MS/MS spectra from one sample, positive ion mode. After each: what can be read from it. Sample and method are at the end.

Spectrum(spectrum="S1", precursorMz=432.2784, mass_to_charge=[89.058, 113.066, 133.084, 134.078, 177.112, 221.084, 272.061, 325.125, 347.005, 378.016, 415.254, 416.259, 417.259, 432.276], abundance=[137, 45, 381, 41, 224, 51, 62, 41, 41, 43, 999, 191, 62, 438], label=["C4H9O2+", "", "C6H13O3+", "", "C8H17O4+", "", "", "", "", "", "C18H39O10+ (NH3 lost)", "", "", "C18H42NO10+ (precursor)"])
ID: [M+NH4]+ of C18H38O10, probably Nonaethylene glycol, OCCOCCOCCOCCOCCOCCOCCOCCOCCO. Class: Organooxygen compounds. Estimated probability 0.82. RT = 2.0 min.
Possible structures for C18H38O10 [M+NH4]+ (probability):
- Nonaethylene glycol, OCCOCCOCCOCCOCCOCCOCCOCCOCCO 0.82
- other 0.18

Spectrum(spectrum="S2", precursorMz=638.3590, mass_to_charge=[89.061, 133.084, 177.112, 191.013, 285.077, 312.080, 371.229, 372.224, 403.991, 459.281, 461.288, 475.194, 636.315, 638.356], abundance=[273, 154, 138, 78, 78, 81, 242, 88, 73, 853, 101, 75, 213, 999], label=["C4H9O2+", "C6H13O3+", "C8H17O4+", "", "", "", "C16H35O9+", "C15H34NO9+", "", "", "", "", "", "C26H56NO16+ (precursor)"])
ID: Ion formula C26H56NO16+; adduct and structure open. Class: Organooxygen compounds. This scan alone may not settle the call. Estimated probability 0.95. RT = 2.0 min

Spectrum(spectrum="S3", precursorMz=741.2217, mass_to_charge=[126.970, 271.057, 272.065, 273.081, 397.122, 433.116, 434.118, 501.086, 544.512, 565.146, 595.161, 596.163, 717.621, 741.230], abundance=[56, 999, 294, 54, 56, 163, 72, 48, 48, 58, 219, 157, 56, 329], label=["", "C15H11O5+", "", "C8H17O10+", "C29H17O2+", "C14H25O15+", "", "C20H21O15+", "", "", "C27H31O15+", "", "", "C33H41O19+ (precursor)"])
ID: Ion C33H41O19+, likely [M+H]+ of C33H40O19; structure open. Estimated probability 0.81. RT = 2.0 min

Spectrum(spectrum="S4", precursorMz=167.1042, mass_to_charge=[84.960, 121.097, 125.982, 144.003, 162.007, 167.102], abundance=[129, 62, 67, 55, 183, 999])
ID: Tentative composition C6H11N6+. This scan alone may not settle the call. RT = 2.0 min

Spectrum(spectrum="S5", precursorMz=252.0860, mass_to_charge=[120.077, 121.087, 127.034, 128.049, 146.056, 147.067, 166.088, 188.067, 192.068, 193.073, 195.050, 206.082, 206.111, 207.085], abundance=[481, 226, 66, 58, 208, 95, 150, 117, 168, 106, 84, 999, 80, 328], label=["", "", "", "C9H6N+", "", "", "", "", "", "", "", "C11H12NO3+ (CH2O2 lost)", "", ""])
ID: [M+H]+ of C12H13NO5, probably n-carboxyacetyl-d-phenylalanine, O=C(O)CC(=O)NC(Cc1ccccc1)C(=O)O. Class: Carboxylic acids and derivatives. Estimated probability 0.71. RT = 2.0 min.
Possible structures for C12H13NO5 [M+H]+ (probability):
- n-carboxyacetyl-d-phenylalanine, O=C(O)CC(=O)NC(Cc1ccccc1)C(=O)O 0.71
- other 0.29

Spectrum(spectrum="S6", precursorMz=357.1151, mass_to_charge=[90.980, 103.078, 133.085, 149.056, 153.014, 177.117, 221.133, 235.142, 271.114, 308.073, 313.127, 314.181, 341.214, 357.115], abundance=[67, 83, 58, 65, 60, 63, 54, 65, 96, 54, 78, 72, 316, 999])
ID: Tentative composition C14H22NaO9+. This ion alone may not settle the call. RT = 2.0 min

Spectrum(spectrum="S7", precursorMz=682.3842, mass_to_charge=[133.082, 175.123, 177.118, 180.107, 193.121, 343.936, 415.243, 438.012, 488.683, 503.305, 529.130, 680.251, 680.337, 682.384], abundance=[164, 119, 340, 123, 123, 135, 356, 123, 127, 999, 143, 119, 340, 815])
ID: Ion formula C28H60NO17+; adduct and structure open. This scan alone may not settle the call. RT = 2.1 min

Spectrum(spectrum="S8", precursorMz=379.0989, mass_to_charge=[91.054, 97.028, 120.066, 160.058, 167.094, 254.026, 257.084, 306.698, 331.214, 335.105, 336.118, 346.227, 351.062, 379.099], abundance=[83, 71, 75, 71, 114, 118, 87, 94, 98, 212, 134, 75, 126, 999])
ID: Tentative composition C16H20NaO9+. This ion alone may not settle the call. RT = 2.2 min

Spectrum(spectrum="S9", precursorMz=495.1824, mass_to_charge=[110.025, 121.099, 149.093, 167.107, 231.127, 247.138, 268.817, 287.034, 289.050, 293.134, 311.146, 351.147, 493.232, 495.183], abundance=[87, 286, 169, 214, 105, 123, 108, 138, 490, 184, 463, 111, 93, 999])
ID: Tentative composition C24H31O11+. This scan alone may not settle the call. RT = 2.2 min

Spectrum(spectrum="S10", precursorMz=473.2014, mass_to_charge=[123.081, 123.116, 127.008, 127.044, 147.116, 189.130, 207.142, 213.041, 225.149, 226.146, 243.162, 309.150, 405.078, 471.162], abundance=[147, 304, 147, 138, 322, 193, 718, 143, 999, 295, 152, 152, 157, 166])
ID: Tentative composition C22H33O11+. Some main peaks are unassigned, so the spectrum may be mixed. RT = 2.2 min

Spectrum(spectrum="S11", precursorMz=611.1974, mass_to_charge=[129.062, 153.016, 177.054, 285.170, 286.171, 303.085, 304.089, 345.085, 345.112, 379.107, 431.132, 449.136, 450.147, 465.137], abundance=[102, 204, 279, 144, 90, 999, 343, 90, 119, 85, 85, 144, 94, 418], label=["", "C7H5O4+", "C10H9O3+", "C15H25O5+", "", "C16H15O6+", "", "", "", "C11H23O14+", "C22H23O9+", "", "", "C22H25O11+"])
ID: Tentatively Neohesperidin, COc1ccc(C2CC(=O)c3c(O)cc(OC4OC(CO)C(O)C(O)C4OC4OC(C)C(O)C(O)C4O)cc3O2)cc1O or a related isomer (C28H34O15, [M+H]+). Class: Flavonoids. Estimated probability 0.56. RT = 2.2 min

Spectrum(spectrum="S12", precursorMz=771.2361, mass_to_charge=[303.088, 313.072, 343.080, 344.095, 367.085, 381.103, 391.071, 397.094, 409.091, 427.099, 445.114, 463.121, 651.197, 771.235], abundance=[232, 381, 999, 135, 472, 130, 212, 179, 221, 397, 237, 403, 163, 268], label=["C16H15O6+", "C17H13O6+", "C18H15O7+", "", "C13H19O12+", "C14H21O12+", "", "", "C22H17O8+", "C22H19O9+", "", "C22H23O11+", "", "C34H43O20+ (precursor)"])
ID: Tentatively 7-O-[alpha-rhamnosyl-(1->2)-glucosyl]isoscoparin, COc1cc(-c2cc(=O)c3c(O)c(C4OC(CO)C(O)C(O)C4O)c(OC4OC(CO)C(O)C(O)C4OC4OC(C)C(O)C(O)C4O)cc3o2)ccc1O or a related isomer (C34H42O20, [M+H]+). Class: Flavonoids. Estimated probability 0.51. RT = 2.2 min

Spectrum(spectrum="S13", precursorMz=285.0197, mass_to_charge=[92.051, 108.044, 156.010, 157.014, 285.020], abundance=[71, 233, 999, 68, 596], label=["C6H6N+", "C6H6NO+", "C6H6NO2S+", "", "C10H10ClN4O2S+ (precursor)"])
ID: [M+H]+ of C10H9ClN4O2S, probably Sulfachloropyridazine, Nc1ccc(S(=O)(=O)Nc2ccc(Cl)nn2)cc1. Class: Benzene and substituted derivatives. Estimated probability 0.90. RT = 2.3 min.
Possible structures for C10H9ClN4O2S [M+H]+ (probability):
- Sulfachloropyridazine, Nc1ccc(S(=O)(=O)Nc2ccc(Cl)nn2)cc1 0.90
- Sulfaclozine, Nc1ccc(S(=O)(=O)Nc2cncc(Cl)n2)cc1 0.04
- other 0.06

Spectrum(spectrum="S14", precursorMz=520.3312, mass_to_charge=[89.058, 133.085, 177.112, 202.021, 225.072, 353.225, 459.277, 498.490, 503.305, 504.308, 505.302, 507.492, 517.228, 520.332], abundance=[244, 411, 272, 86, 68, 88, 109, 64, 999, 411, 86, 75, 86, 840], label=["C4H9O2+", "C6H13O3+", "C8H17O4+", "", "", "", "C20H43O11+ (C2H7NO lost)", "", "C22H47O12+ (NH3 lost)", "", "", "", "", ""])
ID: [M+NH4]+ of C22H46O12, probably undecaethylene glycol, OCCOCCOCCOCCOCCOCCOCCOCCOCCOCCOCCO. Class: Organooxygen compounds. Estimated probability 0.79. RT = 2.3 min.
Possible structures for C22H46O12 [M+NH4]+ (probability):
- undecaethylene glycol, OCCOCCOCCOCCOCCOCCOCCOCCOCCOCCOCCO 0.79
- other 0.21

Spectrum(spectrum="S15", precursorMz=671.1808, mass_to_charge=[127.032, 145.055, 150.091, 301.027, 332.069, 337.062, 347.072, 348.076, 404.158, 503.066, 509.148, 510.111, 515.621, 603.096], abundance=[46, 106, 49, 57, 129, 57, 999, 330, 60, 47, 53, 60, 51, 55], label=["", "", "", "", "", "", "C17H15O8+", "", "", "C19H19O16+", "C20H29O15+", "", "", ""])
ID: Tentatively COc1cc(-c2oc3cc(O)c(OC)c(O)c3c(=O)c2OC2OC(CO)C(O)C(O)C2OC2OC(CO)C(O)C(O)C2O)ccc1O or a related isomer (C29H34O18, [M+H]+). Estimated probability 0.51. RT = 2.3 min

Spectrum(spectrum="S16", precursorMz=587.1358, mass_to_charge=[97.030, 150.055, 177.066, 177.130, 313.070, 387.033, 437.084, 455.090, 518.107, 565.146, 584.128, 584.628, 585.141, 587.134], abundance=[92, 62, 64, 66, 109, 156, 134, 162, 109, 72, 106, 189, 109, 999], label=["", "", "", "", "", "", "", "C21H20NaO10+", "", "", "", "", "", "C26H28NaO14+ (precursor)"])
ID: Tentative composition C26H28NaO14+. Estimated probability 0.71. RT = 2.3 min

Spectrum(spectrum="S17", precursorMz=565.1546, mass_to_charge=[283.058, 284.065, 313.070, 314.071, 323.091, 337.068, 343.081, 379.079, 397.090, 415.102, 416.104, 433.112, 434.115, 565.154], abundance=[98, 104, 407, 75, 45, 43, 44, 37, 107, 171, 39, 356, 88, 999], label=["C16H11O5+", "", "C17H13O6+", "", "C19H15O5+", "C19H13O6+", "C18H15O7+", "", "C21H17O8+", "C21H19O9+", "", "C21H21O10+", "", "C26H29O14+ (precursor)"])
ID: Tentatively O=c1cc(-c2ccc(O)cc2)oc2c(C3OC(CO)C(O)C(O)C3OC3OC(CO)C(O)C3O)c(O)cc(O)c12 or a related isomer (C26H28O14, [M+H]+). Class: Flavonoids. Estimated probability 0.52. RT = 2.3 min.
Possible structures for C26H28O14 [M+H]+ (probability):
- Isovitexin 2''-O-arabinoside, O=c1cc(-c2ccc(O)cc2)oc2cc(O)c(C3OC(CO)C(O)C(O)C3OC3OCC(O)C(O)C3O)c(O)c12 0.10
- O=c1cc(-c2ccc(O)cc2)oc2c(C3OC(CO)C(O)C(O)C3OC3OCC(O)C(O)C3O)c(O)cc(O)c12 0.06
- O=c1cc(-c2ccc(O)cc2)oc2c(C3OC(CO)C(O)C(O)C3OC3OC(CO)C(O)C3O)c(O)cc(O)c12 0.04
- other 0.80

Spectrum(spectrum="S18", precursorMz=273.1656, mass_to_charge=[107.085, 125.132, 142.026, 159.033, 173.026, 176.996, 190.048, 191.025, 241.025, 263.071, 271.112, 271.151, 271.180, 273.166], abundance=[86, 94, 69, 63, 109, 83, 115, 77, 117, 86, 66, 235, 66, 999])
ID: Ion formula C12H26NaO5+; adduct and structure open. This ion alone may not settle the call. RT = 2.4 min

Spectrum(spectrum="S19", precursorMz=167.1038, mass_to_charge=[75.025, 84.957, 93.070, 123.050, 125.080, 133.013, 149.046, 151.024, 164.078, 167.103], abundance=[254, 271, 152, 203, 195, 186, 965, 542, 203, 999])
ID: Tentative composition C6H11N6+. RT = 2.4 min

Spectrum(spectrum="S20", precursorMz=506.2006, mass_to_charge=[81.069, 107.042, 177.027, 177.054, 177.091, 207.061, 326.141, 327.137, 344.145, 349.049, 366.888, 398.162, 420.095, 503.216], abundance=[83, 95, 116, 380, 80, 143, 999, 152, 134, 110, 98, 98, 128, 155], label=["C6H9+", "", "", "C10H9O3+", "C11H13O2+", "", "", "C23H19O2+", "", "", "", "C22H24NO6+", "C19H18NO10+ (C6H14 lost)", ""])
ID: Ion C25H32NO10+, likely [M+H]+ of C25H31NO10; structure open. This scan alone may not settle the call. Estimated probability 0.92. RT = 2.4 min

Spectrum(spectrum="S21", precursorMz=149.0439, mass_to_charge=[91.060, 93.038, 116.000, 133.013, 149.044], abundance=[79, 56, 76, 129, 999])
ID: Tentative composition C5H9O5+. This scan alone may not settle the call. RT = 2.4 min

Spectrum(spectrum="S22", precursorMz=167.0540, mass_to_charge=[84.959, 93.038, 121.100, 125.988, 143.996, 149.016, 149.044, 151.024, 152.027, 165.075, 167.054], abundance=[47, 21, 22, 13, 32, 30, 246, 61, 12, 16, 999], label=["", "", "", "", "", "", "C5H9O5+ (H2O lost)", "C4H7O6+ (CH4 lost)", "", "", "C5H11O6+ (precursor)"])
ID: Tentative composition C5H11O6+. Estimated probability 0.51. RT = 2.4 min.
Possible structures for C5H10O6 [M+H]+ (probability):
- Xylonic acid, O=C(O)C(O)C(O)C(O)CO 0.50
- other 0.50

Spectrum(spectrum="S23", precursorMz=564.3589, mass_to_charge=[89.059, 133.084, 145.029, 149.043, 177.055, 177.113, 178.055, 179.056, 207.069, 433.090, 547.333, 548.350, 561.250, 564.357], abundance=[285, 247, 164, 79, 914, 139, 132, 76, 88, 88, 999, 215, 85, 831], label=["C4H9O2+", "C6H13O3+", "C9H5O2+", "C5H9O5+", "C10H9O3+", "", "", "", "", "", "C24H51O13+ (NH3 lost)", "", "", "C24H54NO13+ (precursor)"])
ID: [M+NH4]+ of C24H50O13, probably dodecaethylene glycol, OCCOCCOCCOCCOCCOCCOCCOCCOCCOCCOCCOCCO. This scan alone may not settle the call. Estimated probability 0.78. RT = 2.4 min.
Possible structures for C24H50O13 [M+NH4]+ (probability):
- dodecaethylene glycol, OCCOCCOCCOCCOCCOCCOCCOCCOCCOCCOCCOCCO 0.78
- other 0.22

Spectrum(spectrum="S24", precursorMz=423.0886, mass_to_charge=[105.016, 109.026, 153.045, 159.002, 167.025, 175.035, 261.030, 271.042, 337.087, 379.098, 380.112, 381.100, 395.055, 423.090], abundance=[13, 16, 13, 15, 16, 19, 24, 35, 26, 103, 23, 13, 11, 999], label=["", "C4H6NaO2+", "", "", "", "C8H8NaO3+", "", "", "C14H18NaO8+ (C3H2O3 lost)", "C16H20NaO9+ (CO2 lost)", "", "", "C15H16NaO11+ (C2H4 lost)", "C17H20NaO11+ (precursor)"])
ID: Tentative composition C17H20NaO11+. Estimated probability 0.57. RT = 2.5 min

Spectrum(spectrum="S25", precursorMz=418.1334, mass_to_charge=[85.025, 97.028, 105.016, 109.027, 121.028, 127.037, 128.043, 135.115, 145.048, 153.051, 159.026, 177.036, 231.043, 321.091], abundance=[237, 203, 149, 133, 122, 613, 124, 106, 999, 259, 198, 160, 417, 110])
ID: Tentative composition C17H24NO11+. This scan alone may not settle the call. Some main peaks are unassigned, so the spectrum may be mixed. RT = 2.5 min

Spectrum(spectrum="S26", precursorMz=859.2515, mass_to_charge=[85.026, 127.031, 145.051, 149.059, 177.052, 195.027, 219.024, 261.033, 270.983, 278.102, 303.088, 304.081, 377.108, 431.135], abundance=[253, 175, 265, 261, 261, 339, 139, 371, 151, 139, 999, 139, 167, 216], label=["", "", "", "C9H9O2+", "", "C9H7O5+", "", "", "", "", "C16H15O6+", "", "C15H21O11+", ""])
ID: Tentative composition C37H47O23+. Estimated probability 0.74. RT = 2.5 min

Spectrum(spectrum="S27", precursorMz=490.3216, mass_to_charge=[103.072, 133.085, 161.127, 172.079, 177.110, 179.145, 191.129, 205.075, 285.077, 385.241, 402.125, 473.296, 474.293, 490.323], abundance=[112, 101, 63, 61, 119, 90, 115, 76, 65, 83, 67, 490, 222, 999], label=["", "C6H13O3+", "", "", "", "", "C9H19O4+", "", "", "C17H37O9+", "", "C21H45O11+ (NH3 lost)", "C20H44NO11+ (CH4 lost)", "C21H48NO11+ (precursor)"])
ID: Tentative composition C21H48NO11+. This scan alone may not settle the call. Estimated probability 0.73. RT = 2.5 min

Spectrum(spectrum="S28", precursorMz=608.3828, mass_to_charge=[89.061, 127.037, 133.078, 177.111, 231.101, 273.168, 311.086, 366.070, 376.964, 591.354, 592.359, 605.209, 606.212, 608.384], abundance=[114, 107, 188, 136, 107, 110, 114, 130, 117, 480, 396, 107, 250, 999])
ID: Ion formula C26H58NO14+; adduct and structure open. This scan alone may not settle the call. RT = 2.5 min

Spectrum(spectrum="S29", precursorMz=815.2218, mass_to_charge=[103.042, 127.035, 146.054, 160.073, 277.129, 317.028, 331.015, 332.046, 344.976, 347.075, 348.078, 553.206, 653.165, 654.167], abundance=[48, 89, 54, 67, 48, 73, 49, 142, 62, 999, 186, 51, 83, 96], label=["", "", "", "", "C12H21O7+", "C15H9O8+", "C8H11O14+", "", "C4H9O18+", "C17H15O8+", "", "", "C29H33O17+", ""])
ID: Tentative composition C35H43O22+. Estimated probability 0.83. RT = 2.6 min

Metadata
Organism: Citrus sinensis
Acquired on: maXis 4G
Run details: material: leaf; extract: ethanol (100%)
Dataset: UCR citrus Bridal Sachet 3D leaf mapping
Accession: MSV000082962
